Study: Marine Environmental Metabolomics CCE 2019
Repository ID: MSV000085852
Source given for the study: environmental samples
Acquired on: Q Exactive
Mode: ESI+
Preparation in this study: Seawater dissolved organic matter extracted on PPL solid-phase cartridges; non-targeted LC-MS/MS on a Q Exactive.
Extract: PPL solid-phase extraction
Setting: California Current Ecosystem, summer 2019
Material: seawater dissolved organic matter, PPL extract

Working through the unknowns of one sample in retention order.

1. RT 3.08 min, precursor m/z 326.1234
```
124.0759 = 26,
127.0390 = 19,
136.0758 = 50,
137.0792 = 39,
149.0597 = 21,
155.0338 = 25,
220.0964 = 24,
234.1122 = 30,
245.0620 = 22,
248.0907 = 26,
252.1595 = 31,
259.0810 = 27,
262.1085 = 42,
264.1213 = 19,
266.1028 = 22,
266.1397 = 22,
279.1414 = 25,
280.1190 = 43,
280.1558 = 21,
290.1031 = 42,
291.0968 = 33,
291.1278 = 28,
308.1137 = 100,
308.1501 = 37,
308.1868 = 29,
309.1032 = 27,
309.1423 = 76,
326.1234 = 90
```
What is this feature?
Likely O=C(O)CCCC(NC(Cc1ccc(O)cc1)C(=O)O)C(=O)O or a close isomer (C15H19NO7, [M+H]+).

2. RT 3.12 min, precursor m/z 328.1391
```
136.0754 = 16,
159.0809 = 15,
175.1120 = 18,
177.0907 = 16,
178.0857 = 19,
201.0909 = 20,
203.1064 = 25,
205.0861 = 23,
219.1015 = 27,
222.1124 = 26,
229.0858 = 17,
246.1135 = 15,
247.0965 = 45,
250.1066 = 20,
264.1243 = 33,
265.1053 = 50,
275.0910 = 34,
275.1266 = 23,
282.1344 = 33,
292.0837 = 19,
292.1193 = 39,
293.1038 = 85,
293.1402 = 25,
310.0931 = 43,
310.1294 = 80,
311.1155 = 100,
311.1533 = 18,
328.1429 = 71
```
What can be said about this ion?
Losses from the precursor: H2O to 310.1294, H2O + NH3 to 293.1038, 2 H2O to 292.1193, CH2O2 + H2O to 264.1243.

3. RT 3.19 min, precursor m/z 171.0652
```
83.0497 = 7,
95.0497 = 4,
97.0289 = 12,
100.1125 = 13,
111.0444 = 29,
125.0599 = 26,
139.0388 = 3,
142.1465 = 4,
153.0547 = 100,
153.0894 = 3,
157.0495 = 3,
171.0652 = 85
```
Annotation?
C8H11O4+; most likely C8H10O4 as [M+H]+. No structure assigned. Confidence 0.88.
Assigned peaks: 83.0497: C5H7O+ (loss of C3H4O3); 97.0289: C5H5O2+ (loss of C3H6O2); 111.0444: C6H7O2+ (loss of C2H4O2); 125.0599: C7H9O2+ (loss of CH2O2); 153.0547: C8H9O3+ (loss of H2O); 171.0652: precursor
